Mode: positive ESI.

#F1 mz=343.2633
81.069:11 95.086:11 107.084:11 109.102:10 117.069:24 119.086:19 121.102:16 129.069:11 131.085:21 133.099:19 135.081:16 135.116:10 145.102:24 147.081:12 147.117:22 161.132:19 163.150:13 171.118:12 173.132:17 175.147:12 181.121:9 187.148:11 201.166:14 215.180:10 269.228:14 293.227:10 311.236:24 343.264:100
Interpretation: Composition C23H35O2+; not identified further. A better scan would help confirm this. RT = 11.1 min.
Peak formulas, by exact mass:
81.069 C6H9+
95.086 C7H11+
117.069 C9H9+
119.086 C9H11+
121.102 C9H13+
129.069 C10H9+
131.085 C10H11+
135.081 C9H11O+
135.116 C10H15+
147.117 C11H15+
161.132 C12H17+
173.132 C13H17+
175.147 C13H19+
181.121 C11H17O2+
187.148 C14H19+
293.227 C22H29+ (loss of CH6O2)
311.236 C22H31O+ (loss of CH4O)
343.264 C23H35O2+ (precursor)

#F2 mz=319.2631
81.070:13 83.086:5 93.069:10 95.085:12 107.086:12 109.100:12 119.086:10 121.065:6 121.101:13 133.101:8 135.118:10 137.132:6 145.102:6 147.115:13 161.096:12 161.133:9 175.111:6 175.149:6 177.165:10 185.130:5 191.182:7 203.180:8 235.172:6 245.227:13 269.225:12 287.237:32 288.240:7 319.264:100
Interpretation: Tentatively the lipid FA 20:4 methyl ester (C21H34O2, [M+H]+). RT = 11.3 min.
Peak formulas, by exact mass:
81.070 C6H9+
93.069 C7H9+
95.085 C7H11+
107.086 C8H11+
109.100 C8H13+
121.065 C8H9O+
121.101 C9H13+
133.101 C10H13+
135.118 C10H15+
137.132 C10H17+
145.102 C11H13+
161.096 C11H13O+
161.133 C12H17+
175.111 C12H15O+
245.227 C18H29+ (loss of C3H6O2)
287.237 C20H31O+ (loss of CH4O)
319.264 C21H35O2+ (precursor)

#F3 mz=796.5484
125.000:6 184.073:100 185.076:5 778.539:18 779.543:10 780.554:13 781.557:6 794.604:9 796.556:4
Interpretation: Probably PC 36:5;O, C44H78NO9P, as [M+H]+. RT = 11.0 min.
Peak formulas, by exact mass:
125.000 C2H6O4P+
184.073 C5H15NO4P+
778.539 C44H77NO8P+ (loss of H2O)
779.543 C44H78NO8P+•
796.556 C44H79NO9P+ (precursor)

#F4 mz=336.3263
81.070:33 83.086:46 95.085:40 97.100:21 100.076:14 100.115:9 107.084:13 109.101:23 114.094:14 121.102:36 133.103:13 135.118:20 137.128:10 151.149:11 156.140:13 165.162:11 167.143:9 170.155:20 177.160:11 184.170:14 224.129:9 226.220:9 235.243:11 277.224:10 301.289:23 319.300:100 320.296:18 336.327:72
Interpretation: Ion C22H42NO+, likely [M+H]+ of C22H41NO; structure open. RT = 11.1 min.
Peak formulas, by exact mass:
81.070 C6H9+
83.086 C6H11+
95.085 C7H11+
97.100 C7H13+
100.076 C5H10NO+
109.101 C8H13+
121.102 C9H13+
135.118 C10H15+
151.149 C11H19+
167.143 C11H19O+
170.155 C10H20NO+
184.170 C11H22NO+
301.289 C22H37+ (loss of H2O + NH3)
319.300 C22H39O+ (loss of NH3)
320.296 C21H38NO+ (loss of CH4)
336.327 C22H42NO+ (precursor)

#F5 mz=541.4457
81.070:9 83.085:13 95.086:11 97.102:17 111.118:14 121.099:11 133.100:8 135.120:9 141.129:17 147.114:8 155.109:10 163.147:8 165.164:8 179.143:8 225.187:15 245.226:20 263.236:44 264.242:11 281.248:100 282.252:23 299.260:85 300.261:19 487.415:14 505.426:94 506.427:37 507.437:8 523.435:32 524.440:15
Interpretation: Ion C32H61O6+, likely [M+H]+ of C32H60O6; structure open. RT = 11.1 min.
Peak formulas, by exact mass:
81.070 C6H9+
83.085 C6H11+
95.086 C7H11+
97.102 C7H13+
111.118 C8H15+
133.100 C10H13+
163.147 C12H19+
165.164 C12H21+
179.143 C12H19O+
245.226 C18H29+
263.236 C18H31O+
281.248 C18H33O2+
487.415 C32H55O3+ (loss of 3 H2O)
505.426 C32H57O4+ (loss of 2 H2O)
523.435 C32H59O5+ (loss of H2O)

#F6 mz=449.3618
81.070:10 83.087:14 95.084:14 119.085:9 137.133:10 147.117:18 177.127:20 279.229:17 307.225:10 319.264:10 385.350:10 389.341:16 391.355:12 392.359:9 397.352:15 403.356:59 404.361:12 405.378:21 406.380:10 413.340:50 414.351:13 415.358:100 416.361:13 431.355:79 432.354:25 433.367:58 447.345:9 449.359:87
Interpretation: Losses from the precursor: 2 H2O to 413.340, CH2O2 to 403.356, C2H4O2 to 389.341. Fragments with one fitting formula: 147.117 C11H15+, 119.085 C9H11+, 81.070 C6H9+. RT = 11.1 min

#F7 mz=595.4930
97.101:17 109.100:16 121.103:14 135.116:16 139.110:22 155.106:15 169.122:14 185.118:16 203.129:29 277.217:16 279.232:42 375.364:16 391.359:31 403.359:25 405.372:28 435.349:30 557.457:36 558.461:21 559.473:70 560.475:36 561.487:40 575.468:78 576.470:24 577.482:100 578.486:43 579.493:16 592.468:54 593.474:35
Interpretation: Best ion formula, uncertain: C36H67O6+. RT = 11.2 min

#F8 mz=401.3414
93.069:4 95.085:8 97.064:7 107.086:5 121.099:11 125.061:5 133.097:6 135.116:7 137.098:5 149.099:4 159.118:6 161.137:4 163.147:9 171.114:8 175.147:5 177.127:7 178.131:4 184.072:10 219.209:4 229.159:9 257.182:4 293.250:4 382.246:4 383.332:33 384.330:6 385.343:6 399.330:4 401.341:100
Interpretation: Composition C27H45O2+; not identified further. RT = 11.1 min

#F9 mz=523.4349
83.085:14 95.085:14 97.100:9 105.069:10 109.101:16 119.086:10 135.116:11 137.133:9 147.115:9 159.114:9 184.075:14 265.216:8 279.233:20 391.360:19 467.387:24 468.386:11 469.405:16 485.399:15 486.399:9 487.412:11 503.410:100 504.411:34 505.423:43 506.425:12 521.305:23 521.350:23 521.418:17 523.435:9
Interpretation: Best ion formula, uncertain: C32H59O5+. A better scan would help confirm this. RT = 11.0 min

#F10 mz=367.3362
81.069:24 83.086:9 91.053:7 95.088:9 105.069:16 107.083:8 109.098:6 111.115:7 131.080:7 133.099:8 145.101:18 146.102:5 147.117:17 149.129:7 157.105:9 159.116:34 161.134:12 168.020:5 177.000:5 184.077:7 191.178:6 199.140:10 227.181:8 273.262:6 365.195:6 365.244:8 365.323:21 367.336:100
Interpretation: [M+H-2H2O]+ of C27H46O2; a weak lead is cholest-5-ene-3beta,24-diol, CC(C)C(O)CCC(C)C1CCC2C3CC=C4CC(O)CCC4(C)C3CCC12C or something close to it. RT = 11.0 min

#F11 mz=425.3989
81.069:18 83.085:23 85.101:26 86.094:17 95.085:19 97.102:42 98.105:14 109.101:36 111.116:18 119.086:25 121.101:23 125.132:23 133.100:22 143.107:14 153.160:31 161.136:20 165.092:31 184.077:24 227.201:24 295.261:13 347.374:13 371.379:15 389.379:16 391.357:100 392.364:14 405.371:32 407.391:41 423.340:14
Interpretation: Best ion formula, uncertain: C27H53O3+. RT = 11.3 min

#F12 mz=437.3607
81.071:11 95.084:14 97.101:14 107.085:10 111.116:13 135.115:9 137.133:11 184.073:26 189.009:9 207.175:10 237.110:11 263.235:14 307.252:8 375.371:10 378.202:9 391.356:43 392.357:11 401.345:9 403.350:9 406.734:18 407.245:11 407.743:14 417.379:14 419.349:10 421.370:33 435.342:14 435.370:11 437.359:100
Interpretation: Losses from the precursor: H2O to 419.349. Fragments with one fitting formula: 97.101 C7H13+. RT = 11.2 min

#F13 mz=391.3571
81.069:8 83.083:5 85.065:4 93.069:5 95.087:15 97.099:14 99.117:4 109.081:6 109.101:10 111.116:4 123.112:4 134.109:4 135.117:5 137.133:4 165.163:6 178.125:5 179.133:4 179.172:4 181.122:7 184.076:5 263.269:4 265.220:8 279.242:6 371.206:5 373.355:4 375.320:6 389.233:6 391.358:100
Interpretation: Fragments with one fitting formula: 165.163 C12H21+, 137.133 C10H17+, 135.117 C10H15+, 109.101 C8H13+, 99.117 C7H15+, 85.065 C5H9O+. RT = 11.1 min

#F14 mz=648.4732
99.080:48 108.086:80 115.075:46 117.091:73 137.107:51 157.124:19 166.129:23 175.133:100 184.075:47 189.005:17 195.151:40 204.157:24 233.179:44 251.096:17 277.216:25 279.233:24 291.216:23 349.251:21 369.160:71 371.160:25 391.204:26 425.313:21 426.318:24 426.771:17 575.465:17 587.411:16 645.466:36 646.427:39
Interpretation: Fragments with one fitting formula: 137.107 C8H13N2+, 117.091 C6H13O2+, 115.075 C6H11O2+. RT = 11.1 min

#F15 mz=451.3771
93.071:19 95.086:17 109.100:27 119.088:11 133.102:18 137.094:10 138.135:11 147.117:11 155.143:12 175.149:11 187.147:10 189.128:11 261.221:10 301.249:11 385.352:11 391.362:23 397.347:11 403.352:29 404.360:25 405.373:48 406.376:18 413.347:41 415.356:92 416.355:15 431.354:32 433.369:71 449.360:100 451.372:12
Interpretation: Best ion formula, uncertain: C28H51O4+. RT = 11.1 min

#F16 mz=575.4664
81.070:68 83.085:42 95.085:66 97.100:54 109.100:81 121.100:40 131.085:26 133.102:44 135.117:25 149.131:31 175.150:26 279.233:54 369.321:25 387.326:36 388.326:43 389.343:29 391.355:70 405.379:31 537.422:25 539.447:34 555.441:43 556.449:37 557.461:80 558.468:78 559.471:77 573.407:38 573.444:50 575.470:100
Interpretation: Best ion formula, uncertain: C36H63O5+. RT = 11.1 min

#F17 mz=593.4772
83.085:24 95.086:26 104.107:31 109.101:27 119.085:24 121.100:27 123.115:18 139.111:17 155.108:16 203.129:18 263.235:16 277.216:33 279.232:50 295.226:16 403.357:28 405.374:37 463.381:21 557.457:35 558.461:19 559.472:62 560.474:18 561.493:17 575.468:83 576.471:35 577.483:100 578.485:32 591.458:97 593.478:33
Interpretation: Composition C36H65O6+; not identified further. RT = 11.2 min

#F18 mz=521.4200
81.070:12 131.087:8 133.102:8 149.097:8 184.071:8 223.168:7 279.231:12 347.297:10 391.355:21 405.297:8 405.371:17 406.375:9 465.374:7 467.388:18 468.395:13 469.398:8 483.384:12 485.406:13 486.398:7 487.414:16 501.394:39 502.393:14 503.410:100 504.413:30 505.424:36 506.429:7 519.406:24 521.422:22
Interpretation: Best ion formula, uncertain: C32H57O5+. RT = 11.1 min

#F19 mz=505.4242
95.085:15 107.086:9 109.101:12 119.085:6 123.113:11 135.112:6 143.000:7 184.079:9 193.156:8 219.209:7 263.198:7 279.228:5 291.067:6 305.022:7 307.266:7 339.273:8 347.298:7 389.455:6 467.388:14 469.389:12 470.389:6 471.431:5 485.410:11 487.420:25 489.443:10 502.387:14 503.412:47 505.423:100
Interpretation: Best ion formula, uncertain: C32H57O4+. A better scan would help confirm this. RT = 11.2 min

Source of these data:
Sample origin: Homo sapiens
Acquired on: maXis 4G
Study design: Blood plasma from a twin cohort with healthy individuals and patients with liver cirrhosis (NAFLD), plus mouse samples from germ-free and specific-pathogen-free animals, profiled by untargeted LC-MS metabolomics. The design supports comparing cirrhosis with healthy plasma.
Preparation in this study: Plasma extracted with the blood plasma SOP; analysed by untargeted LC-MS/MS on a maXis 4G QTOF.
This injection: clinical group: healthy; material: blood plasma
Study: Nobel twin study blood plasma
Tags: blood, serum, twins, NAFLD, Cirrhosis
